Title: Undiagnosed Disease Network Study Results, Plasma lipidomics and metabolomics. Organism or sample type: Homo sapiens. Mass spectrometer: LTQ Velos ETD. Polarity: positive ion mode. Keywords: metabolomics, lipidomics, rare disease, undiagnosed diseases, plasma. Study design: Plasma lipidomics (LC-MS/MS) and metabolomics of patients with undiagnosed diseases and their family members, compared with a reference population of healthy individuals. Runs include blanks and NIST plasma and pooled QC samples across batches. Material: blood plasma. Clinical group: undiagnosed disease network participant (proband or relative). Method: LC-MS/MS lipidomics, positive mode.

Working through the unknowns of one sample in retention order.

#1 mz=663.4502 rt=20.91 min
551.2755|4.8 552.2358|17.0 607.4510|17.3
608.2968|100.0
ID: Ion formula C42H64O4P+; adduct and structure open. A better scan would help confirm this. Some main peaks are unassigned, so the spectrum may be mixed.

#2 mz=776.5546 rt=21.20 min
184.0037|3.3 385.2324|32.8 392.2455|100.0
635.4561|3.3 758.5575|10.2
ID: Ion formula C45H79NO7P+; adduct and structure open. A better scan would help confirm this.
Fragment ions: 385.2324: C17H38O7P+; 392.2455: C23H37O3P+•

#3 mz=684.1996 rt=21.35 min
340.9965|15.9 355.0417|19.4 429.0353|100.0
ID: Likely siloxane background ion. A better scan would help confirm this.

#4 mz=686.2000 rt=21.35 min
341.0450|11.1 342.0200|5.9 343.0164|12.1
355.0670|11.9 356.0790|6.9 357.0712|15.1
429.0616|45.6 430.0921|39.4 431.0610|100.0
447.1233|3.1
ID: Likely siloxane background ion. A better scan would help confirm this.

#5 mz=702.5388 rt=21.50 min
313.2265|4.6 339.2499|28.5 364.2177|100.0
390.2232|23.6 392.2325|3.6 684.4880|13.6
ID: C39H77NO7P+; most likely C39H76NO7P as [M+H]+. No structure assigned. A better scan would help confirm this.

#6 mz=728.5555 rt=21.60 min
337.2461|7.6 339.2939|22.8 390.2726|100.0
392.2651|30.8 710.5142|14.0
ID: Best ion formula, uncertain: C41H79NO7P+. A better scan would help confirm this.

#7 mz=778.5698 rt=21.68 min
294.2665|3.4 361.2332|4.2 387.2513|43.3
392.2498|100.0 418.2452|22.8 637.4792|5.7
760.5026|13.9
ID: Ion formula C45H81NO7P+; adduct and structure open. Class: Glycerophospholipids. A better scan would help confirm this.
Fragment ions: 387.2513: C24H35O4+

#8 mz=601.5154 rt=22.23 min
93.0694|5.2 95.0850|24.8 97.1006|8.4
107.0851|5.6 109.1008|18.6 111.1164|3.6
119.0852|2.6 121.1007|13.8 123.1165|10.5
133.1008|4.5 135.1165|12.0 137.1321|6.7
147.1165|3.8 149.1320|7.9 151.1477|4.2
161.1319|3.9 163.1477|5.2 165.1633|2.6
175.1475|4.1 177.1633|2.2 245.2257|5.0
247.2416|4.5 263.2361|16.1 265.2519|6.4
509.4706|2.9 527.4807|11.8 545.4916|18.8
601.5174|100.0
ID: Best ion formula, uncertain: C39H69O4+.
Fragment ions: 93.0694: C7H9+; 95.0850: C7H11+; 97.1006: C7H13+; 107.0851: C8H11+; 109.1008: C8H13+; 111.1164: C8H15+; 119.0852: C9H11+; 121.1007: C9H13+; 123.1165: C9H15+; 133.1008: C10H13+; 135.1165: C10H15+; 137.1321: C10H17+; 147.1165: C11H15+; 149.1320: C11H17+; 151.1477: C11H19+; 161.1319: C12H17+; 163.1477: C12H19+; 165.1633: C12H21+; 175.1475: C13H19+; 177.1633: C13H21+; 245.2257: C18H29+; 247.2416: C18H31+; 263.2361: C18H31O+; 265.2519: C18H33O+; 509.4706: C36H61O+ (loss of C3H8O3); 527.4807: C36H63O2+ (loss of C3H6O2); 545.4916: C36H65O3+ (loss of C3H4O); 601.5174: C39H69O4+ (precursor)

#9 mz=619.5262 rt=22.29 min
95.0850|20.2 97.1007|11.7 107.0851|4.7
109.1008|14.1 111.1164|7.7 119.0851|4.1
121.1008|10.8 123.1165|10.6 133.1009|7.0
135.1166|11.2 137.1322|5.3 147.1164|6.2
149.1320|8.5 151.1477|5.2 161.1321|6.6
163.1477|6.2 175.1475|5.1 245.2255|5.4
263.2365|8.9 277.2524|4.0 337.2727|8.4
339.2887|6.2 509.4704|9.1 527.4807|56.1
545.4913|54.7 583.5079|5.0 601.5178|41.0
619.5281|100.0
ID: C39H71O5+; most likely C39H70O5 as [M+H]+. No structure assigned.
Fragment ions: 95.0850: C7H11+; 97.1007: C7H13+; 107.0851: C8H11+; 109.1008: C8H13+; 111.1164: C8H15+; 119.0851: C9H11+; 121.1008: C9H13+; 123.1165: C9H15+; 133.1009: C10H13+; 135.1166: C10H15+; 137.1322: C10H17+; 147.1164: C11H15+; 149.1320: C11H17+; 151.1477: C11H19+; 161.1321: C12H17+; 163.1477: C12H19+; 175.1475: C13H19+; 245.2255: C18H29+; 263.2365: C18H31O+; 277.2524: C19H33O+; 337.2727: C21H37O3+; 339.2887: C21H39O3+; 509.4704: C36H61O+; 527.4807: C36H63O2+ (loss of C3H8O3); 545.4913: C36H65O3+ (loss of C3H6O2); 583.5079: C39H67O3+ (loss of 2 H2O); 601.5178: C39H69O4+ (loss of H2O); 619.5281: C39H71O5+ (precursor)

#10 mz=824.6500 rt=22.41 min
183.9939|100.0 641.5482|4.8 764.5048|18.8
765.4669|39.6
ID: C48H91NO7P+; most likely C48H90NO7P as [M+H]+. No structure assigned. A better scan would help confirm this.
Fragment ions: 641.5482: C42H73O4+

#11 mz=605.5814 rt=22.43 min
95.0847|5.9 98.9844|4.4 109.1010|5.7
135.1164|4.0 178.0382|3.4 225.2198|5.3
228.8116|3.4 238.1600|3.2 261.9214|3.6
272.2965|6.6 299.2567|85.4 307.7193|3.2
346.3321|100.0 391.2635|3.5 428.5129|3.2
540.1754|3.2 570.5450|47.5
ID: Mass differences fit H2O + NH3 to 570.5450. Small ions: 109.1010 C8H13+, 95.0847 C7H11+.

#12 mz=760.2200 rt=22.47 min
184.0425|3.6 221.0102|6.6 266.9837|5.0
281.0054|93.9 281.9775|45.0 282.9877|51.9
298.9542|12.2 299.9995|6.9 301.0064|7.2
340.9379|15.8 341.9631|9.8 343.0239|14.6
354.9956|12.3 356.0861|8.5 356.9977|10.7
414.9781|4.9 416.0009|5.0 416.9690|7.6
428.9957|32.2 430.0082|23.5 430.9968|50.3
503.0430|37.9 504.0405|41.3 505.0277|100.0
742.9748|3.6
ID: Likely siloxane background ion. A better scan would help confirm this.

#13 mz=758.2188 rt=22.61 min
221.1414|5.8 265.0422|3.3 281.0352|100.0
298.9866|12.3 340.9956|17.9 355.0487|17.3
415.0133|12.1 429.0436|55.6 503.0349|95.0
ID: Likely siloxane background ion. A better scan would help confirm this.

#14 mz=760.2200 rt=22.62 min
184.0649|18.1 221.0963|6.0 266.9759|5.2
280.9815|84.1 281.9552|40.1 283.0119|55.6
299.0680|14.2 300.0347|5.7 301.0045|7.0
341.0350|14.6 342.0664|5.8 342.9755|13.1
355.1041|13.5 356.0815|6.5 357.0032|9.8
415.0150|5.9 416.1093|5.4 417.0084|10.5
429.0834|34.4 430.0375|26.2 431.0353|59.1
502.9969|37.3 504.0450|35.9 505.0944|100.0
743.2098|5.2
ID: Likely siloxane background ion. A better scan would help confirm this.

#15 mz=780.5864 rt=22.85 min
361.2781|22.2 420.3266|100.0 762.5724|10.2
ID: Ion formula C45H83NO7P+; adduct and structure open.

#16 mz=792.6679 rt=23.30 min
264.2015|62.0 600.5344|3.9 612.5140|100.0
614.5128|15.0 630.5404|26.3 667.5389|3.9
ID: Ion formula C48H90NO7+; adduct and structure open. A better scan would help confirm this.

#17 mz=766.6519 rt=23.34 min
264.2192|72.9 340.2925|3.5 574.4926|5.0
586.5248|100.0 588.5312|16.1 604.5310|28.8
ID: Best ion formula, uncertain: C46H88NO7+. A better scan would help confirm this.

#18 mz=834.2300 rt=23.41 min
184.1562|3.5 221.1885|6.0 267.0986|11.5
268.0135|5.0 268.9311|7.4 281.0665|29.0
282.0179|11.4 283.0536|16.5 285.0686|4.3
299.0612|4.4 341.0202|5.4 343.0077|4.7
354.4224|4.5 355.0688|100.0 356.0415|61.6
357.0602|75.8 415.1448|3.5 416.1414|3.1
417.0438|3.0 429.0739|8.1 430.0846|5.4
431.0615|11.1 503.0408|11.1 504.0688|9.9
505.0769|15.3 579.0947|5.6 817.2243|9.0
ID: Likely siloxane background ion. A better scan would help confirm this.

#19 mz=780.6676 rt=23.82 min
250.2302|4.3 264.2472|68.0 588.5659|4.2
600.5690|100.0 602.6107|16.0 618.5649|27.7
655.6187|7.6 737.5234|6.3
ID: C47H90NO7+; most likely C47H91NO8 as [M+H-H2O]+. No structure assigned. Class: Sphingolipids. A better scan would help confirm this.
Fragment ions: 600.5690: C40H74NO2+; 618.5649: C36H76NO6+; 655.6187: C41H83O5+
